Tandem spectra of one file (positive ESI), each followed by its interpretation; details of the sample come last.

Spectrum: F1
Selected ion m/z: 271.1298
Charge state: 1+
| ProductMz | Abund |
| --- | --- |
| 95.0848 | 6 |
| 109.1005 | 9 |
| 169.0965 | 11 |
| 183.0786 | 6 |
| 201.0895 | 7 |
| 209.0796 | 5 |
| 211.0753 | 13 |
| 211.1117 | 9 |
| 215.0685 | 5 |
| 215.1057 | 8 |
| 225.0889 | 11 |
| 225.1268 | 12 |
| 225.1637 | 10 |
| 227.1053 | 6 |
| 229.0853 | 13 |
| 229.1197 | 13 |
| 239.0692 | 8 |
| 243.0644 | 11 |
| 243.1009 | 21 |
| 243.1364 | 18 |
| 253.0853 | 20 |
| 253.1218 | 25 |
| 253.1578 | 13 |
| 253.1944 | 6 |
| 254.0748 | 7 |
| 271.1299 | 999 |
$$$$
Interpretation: Neutral losses: C2H2O to 229.1197, C2H6O to 225.0889. Ion formula C15H20NaO3+; adduct and structure open. This ion alone may not settle the call. tR 414 s.

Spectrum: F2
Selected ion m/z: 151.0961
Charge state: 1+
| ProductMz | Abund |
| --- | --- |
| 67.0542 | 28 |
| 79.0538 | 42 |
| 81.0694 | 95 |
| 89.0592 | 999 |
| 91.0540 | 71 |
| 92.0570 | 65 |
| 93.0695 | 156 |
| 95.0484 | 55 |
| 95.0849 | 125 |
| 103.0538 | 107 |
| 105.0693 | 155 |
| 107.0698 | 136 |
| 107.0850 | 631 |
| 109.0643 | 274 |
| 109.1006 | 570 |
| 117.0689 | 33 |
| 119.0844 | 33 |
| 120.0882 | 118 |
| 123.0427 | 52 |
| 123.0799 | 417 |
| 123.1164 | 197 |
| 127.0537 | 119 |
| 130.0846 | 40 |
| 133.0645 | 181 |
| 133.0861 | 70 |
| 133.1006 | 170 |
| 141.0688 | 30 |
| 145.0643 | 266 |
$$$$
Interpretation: Assigned ions: 133.0861 C6H13O3+, 107.0698 C4H11O3+, 89.0592 C4H9O2+, 79.0538 C6H7+. Ion formula C6H15O4+; adduct and structure open. Possibly formed in the source. tR 288 s.

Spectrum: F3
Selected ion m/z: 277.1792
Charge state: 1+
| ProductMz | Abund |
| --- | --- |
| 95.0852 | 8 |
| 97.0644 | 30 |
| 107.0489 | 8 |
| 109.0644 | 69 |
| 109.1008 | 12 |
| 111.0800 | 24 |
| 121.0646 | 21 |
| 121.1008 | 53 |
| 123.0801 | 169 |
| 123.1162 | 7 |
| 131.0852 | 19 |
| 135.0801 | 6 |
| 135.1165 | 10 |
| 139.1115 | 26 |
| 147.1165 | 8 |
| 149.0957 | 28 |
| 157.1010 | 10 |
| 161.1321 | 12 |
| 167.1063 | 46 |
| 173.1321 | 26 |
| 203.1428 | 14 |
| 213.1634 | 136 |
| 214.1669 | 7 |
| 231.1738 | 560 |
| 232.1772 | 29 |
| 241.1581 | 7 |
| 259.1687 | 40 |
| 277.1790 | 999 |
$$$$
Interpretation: Neutral losses: CH2O2 to 231.1738, CH2O2 + H2O to 213.1634. Assigned ions: 231.1738 C16H23O+, 123.0801 C8H11O+. Tentatively 13-Keto-8(14)-Podocarpen-18-oic acid, CC1(C(=O)O)CCCC2(C)C3CCC(=O)C=C3CCC12 (C17H24O3, [M+H]+). Estimated probability 0.60. tR 417 s.
Ranked candidates for C17H24O3 [M+H]+: 13-Keto-8(14)-Podocarpen-18-oic acid, CC1(C(=O)O)CCCC2(C)C3CCC(=O)C=C3CCC12: 60%; CC1(C(=O)O)CCC2C(CCC3=CC(=O)CCC32C)C1: 4%; CC(C)=C1CC(C)(C(=O)O)C23CCCC12CC(=O)CC3: 3%; not listed: 33%

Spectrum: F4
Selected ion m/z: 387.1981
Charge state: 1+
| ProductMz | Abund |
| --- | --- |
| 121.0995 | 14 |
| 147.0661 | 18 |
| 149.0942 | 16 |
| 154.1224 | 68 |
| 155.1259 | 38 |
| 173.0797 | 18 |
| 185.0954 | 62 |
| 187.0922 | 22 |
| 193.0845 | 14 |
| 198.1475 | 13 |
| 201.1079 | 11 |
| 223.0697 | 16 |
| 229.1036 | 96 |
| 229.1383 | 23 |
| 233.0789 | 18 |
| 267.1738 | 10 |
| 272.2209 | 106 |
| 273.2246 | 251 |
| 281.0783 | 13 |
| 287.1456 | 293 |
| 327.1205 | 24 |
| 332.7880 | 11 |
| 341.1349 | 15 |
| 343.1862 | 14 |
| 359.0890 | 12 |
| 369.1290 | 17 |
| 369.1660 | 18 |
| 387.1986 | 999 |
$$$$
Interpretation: By mass alone: 154.1224 C9H16NO+, 147.0661 C7H7N4+. tR 383 s.

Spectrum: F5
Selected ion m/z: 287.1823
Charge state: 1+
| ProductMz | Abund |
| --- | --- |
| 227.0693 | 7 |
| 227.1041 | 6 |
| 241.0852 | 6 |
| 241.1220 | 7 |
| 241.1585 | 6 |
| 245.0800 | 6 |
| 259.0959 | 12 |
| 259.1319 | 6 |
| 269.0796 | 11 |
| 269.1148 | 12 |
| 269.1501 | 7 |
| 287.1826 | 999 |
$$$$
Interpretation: Ion formula probably C13H28NaO5+. This ion alone may not settle the call. tR 343 s.

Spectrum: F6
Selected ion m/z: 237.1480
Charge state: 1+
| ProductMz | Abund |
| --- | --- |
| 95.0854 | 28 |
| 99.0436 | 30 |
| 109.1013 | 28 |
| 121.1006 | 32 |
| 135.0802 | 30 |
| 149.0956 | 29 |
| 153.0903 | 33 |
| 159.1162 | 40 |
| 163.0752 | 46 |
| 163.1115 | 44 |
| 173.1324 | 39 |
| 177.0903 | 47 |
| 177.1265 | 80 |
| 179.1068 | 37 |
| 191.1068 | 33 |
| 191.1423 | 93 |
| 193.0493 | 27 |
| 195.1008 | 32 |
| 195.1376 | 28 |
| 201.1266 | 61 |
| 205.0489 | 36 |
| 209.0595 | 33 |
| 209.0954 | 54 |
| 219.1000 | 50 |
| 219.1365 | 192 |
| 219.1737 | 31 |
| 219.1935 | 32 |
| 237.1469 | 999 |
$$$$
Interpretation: Neutral losses: H2O to 219.1365, 2 H2O to 201.1266, CH2O2 to 191.1423, C2H4O2 to 177.1265. Likely formula C14H20O3 ([M+H]+, ion C14H21O3+). Estimated probability 0.87. tR 367 s.

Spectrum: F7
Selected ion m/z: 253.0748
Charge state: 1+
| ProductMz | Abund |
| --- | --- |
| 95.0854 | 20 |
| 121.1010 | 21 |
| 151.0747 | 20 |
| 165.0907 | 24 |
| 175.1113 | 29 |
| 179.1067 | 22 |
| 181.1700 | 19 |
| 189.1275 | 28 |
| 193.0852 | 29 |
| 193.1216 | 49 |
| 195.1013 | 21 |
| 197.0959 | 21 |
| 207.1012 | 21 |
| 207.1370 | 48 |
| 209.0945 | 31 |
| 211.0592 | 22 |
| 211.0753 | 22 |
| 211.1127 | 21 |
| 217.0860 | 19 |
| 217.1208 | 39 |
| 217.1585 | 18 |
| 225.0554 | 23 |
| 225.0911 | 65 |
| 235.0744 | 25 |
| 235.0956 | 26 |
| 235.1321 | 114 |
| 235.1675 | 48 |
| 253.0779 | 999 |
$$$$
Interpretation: By mass alone: 165.0907 C10H13O2+, 121.1010 C9H13+, 95.0854 C7H11+. tR 354 s.

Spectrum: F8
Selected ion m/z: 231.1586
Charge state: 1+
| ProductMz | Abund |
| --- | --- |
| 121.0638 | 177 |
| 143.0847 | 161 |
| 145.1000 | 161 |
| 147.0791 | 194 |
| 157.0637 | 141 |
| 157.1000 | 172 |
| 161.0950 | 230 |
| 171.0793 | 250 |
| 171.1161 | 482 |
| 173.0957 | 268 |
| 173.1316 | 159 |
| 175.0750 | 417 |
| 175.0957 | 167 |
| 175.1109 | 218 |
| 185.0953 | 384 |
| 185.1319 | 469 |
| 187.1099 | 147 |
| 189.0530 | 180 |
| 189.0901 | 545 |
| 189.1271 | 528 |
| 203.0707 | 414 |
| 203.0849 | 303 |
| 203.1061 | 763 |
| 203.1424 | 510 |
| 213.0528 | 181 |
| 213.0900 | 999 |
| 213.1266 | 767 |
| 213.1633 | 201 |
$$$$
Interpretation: Neutral losses: C4H8 to 175.0957. tR 408 s.

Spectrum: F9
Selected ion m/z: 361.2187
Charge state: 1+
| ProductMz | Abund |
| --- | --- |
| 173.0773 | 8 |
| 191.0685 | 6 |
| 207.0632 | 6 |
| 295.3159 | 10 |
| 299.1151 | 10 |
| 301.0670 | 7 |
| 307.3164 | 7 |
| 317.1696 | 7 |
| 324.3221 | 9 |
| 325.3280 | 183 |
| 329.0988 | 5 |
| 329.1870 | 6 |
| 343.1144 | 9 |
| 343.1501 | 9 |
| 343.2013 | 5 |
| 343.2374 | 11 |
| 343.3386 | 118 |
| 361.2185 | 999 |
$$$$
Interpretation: Ion formula C16H34NaO7+; adduct and structure open. This ion alone may not settle the call. tR 333 s.

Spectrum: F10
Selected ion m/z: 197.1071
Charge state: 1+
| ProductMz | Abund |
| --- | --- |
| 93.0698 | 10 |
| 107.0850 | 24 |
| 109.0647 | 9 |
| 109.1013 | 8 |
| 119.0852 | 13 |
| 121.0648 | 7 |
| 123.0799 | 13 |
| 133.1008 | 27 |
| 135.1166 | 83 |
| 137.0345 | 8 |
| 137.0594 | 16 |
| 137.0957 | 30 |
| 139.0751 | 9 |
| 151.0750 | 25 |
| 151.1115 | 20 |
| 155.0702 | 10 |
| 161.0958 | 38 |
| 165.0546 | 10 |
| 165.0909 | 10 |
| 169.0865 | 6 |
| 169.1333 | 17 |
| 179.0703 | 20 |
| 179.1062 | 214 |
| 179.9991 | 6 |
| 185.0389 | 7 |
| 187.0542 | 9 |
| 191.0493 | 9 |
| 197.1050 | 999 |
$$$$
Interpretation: By mass alone: 135.1166 C10H15+, 133.1008 C10H13+, 119.0852 C9H11+, 107.0850 C8H11+. tR 234 s.

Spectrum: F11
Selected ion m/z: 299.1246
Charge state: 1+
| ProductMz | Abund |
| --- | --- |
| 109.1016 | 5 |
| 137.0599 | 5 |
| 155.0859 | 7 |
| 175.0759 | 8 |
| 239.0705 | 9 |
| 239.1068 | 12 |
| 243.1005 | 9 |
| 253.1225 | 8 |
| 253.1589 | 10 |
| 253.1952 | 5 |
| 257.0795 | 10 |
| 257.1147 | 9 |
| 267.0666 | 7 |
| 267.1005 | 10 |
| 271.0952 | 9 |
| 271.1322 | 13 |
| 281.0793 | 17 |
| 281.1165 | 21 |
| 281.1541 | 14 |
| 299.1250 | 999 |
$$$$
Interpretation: Neutral losses: C2H2O to 257.1147. Ion formula C16H20NaO4+; adduct and structure open. This ion alone may not settle the call. tR 420 s.

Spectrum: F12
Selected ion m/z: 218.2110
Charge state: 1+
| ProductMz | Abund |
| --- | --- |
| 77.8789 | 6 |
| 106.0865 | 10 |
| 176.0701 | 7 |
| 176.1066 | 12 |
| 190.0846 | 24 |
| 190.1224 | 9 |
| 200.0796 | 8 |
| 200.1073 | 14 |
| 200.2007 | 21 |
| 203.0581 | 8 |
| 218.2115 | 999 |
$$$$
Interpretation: Neutral losses: H2O to 200.2007. Assigned ions: 200.2007 C12H26NO+, 106.0865 C4H12NO2+. Ion formula probably C12H28NO2+. tR 283 s.

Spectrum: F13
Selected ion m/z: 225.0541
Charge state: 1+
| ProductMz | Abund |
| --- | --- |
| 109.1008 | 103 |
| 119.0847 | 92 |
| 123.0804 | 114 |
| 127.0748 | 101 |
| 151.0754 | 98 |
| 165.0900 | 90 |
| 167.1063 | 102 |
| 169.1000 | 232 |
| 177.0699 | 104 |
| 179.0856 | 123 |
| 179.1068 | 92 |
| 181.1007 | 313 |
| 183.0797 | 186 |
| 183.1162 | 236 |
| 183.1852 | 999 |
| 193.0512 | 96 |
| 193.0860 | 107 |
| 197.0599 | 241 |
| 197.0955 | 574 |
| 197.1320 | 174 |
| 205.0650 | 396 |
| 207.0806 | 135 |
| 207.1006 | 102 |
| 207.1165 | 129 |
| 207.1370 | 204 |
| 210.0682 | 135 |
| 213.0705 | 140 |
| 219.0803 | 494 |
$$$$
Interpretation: Neutral losses: CO to 197.0599. tR 413 s.

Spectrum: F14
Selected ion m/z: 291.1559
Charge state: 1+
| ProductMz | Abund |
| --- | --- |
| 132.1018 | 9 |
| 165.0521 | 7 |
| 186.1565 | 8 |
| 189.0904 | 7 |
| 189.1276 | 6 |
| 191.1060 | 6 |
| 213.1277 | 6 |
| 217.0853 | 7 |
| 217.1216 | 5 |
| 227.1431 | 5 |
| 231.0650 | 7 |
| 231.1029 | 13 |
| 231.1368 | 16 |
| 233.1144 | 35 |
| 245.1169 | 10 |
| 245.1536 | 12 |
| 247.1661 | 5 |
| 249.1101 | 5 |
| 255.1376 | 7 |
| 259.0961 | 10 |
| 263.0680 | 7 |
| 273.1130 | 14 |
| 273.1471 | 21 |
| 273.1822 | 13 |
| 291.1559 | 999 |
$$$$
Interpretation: Neutral losses: C3H6 to 249.1101, CO2 to 247.1661. Assigned ions: 233.1144 C12H18NaO3+, 231.1368 C15H19O2+, 213.1277 C15H17O+, 189.1276 C13H17O+, 189.0904 C12H13O2+, 165.0521 C7H10NaO3+. Likely formula C15H24O4 ([M+Na]+, ion C15H24NaO4+). tR 359 s.

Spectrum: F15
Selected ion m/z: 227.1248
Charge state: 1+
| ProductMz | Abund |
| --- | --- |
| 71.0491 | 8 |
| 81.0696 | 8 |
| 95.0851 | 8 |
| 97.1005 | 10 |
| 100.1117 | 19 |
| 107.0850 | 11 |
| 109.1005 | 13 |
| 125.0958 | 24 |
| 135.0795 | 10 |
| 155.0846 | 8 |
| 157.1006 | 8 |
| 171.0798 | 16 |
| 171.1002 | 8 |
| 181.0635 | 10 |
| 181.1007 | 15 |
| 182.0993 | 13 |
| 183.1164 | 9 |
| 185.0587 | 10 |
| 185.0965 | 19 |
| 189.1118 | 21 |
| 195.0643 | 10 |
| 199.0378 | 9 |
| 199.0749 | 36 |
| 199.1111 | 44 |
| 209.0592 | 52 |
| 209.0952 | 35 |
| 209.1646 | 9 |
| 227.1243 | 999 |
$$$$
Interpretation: By mass alone: 97.1005 C7H13+, 71.0491 C4H7O+. tR 390 s.

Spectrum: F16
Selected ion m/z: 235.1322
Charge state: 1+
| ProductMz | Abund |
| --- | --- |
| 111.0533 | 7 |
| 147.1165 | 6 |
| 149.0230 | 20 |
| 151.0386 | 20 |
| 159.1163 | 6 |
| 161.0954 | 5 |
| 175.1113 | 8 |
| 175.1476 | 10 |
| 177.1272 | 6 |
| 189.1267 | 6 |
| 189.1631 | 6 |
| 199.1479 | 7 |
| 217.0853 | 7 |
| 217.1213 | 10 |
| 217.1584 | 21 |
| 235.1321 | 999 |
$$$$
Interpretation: Neutral losses: H2O to 217.1213, CH2O2 to 189.1267, C2H4O2 to 175.1113. Peaks explained: 217.1213 C14H17O2+, 151.0386 C8H7O3+, 149.0230 C8H5O3+. Ion formula C14H19O3+; adduct and structure open. Estimated probability 0.99. tR 419 s.

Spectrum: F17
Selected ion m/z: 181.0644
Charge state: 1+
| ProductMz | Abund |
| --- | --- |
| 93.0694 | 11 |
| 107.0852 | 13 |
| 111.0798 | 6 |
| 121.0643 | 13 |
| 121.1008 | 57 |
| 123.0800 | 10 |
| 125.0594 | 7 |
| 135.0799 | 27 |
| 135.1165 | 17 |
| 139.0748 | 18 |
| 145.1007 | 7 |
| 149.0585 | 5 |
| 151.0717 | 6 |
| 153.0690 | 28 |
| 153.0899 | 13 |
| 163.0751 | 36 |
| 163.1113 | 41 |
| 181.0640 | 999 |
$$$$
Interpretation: Neutral losses: CO to 153.0690. Ion formula C13H9O+; adduct and structure open. Possibly formed in the source. tR 326 s.

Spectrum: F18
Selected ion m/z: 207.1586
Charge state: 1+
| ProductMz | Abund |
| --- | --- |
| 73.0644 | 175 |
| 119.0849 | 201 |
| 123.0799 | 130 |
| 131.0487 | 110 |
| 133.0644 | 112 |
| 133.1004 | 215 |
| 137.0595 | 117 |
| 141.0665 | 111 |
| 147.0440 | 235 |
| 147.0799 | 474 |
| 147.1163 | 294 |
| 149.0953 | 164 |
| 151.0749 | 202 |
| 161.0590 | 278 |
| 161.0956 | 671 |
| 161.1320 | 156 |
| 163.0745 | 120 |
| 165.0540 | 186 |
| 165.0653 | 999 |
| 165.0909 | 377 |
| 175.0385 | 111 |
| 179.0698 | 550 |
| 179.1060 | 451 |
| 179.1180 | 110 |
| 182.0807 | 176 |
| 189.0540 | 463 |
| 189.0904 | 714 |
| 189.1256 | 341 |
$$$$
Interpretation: Ion formula C10H23O4+; adduct and structure open. A better scan would help confirm this. tR 251 s.

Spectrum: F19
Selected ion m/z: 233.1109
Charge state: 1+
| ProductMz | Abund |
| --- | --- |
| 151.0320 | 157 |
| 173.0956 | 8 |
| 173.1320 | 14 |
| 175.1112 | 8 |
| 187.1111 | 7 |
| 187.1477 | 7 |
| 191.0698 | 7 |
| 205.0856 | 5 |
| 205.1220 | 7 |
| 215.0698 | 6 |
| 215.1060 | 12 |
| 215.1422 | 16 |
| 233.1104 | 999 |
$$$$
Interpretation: Likely formula C13H16N2S ([M+H]+, ion C13H17N2S+). A better scan would help confirm this. Estimated probability 0.87. tR 383 s.
Ranked candidates for C13H16N2S [M+H]+: N-Cyclohexyl-1,3-benzothiazol-2-amine, c1ccc2sc(NC3CCCCC3)nc2c1: 30%; not listed: 70%

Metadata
Source given for the study: environmental samples
MS platform: LTQ Orbitrap Elite
Material: sea spray aerosol on filter
Title: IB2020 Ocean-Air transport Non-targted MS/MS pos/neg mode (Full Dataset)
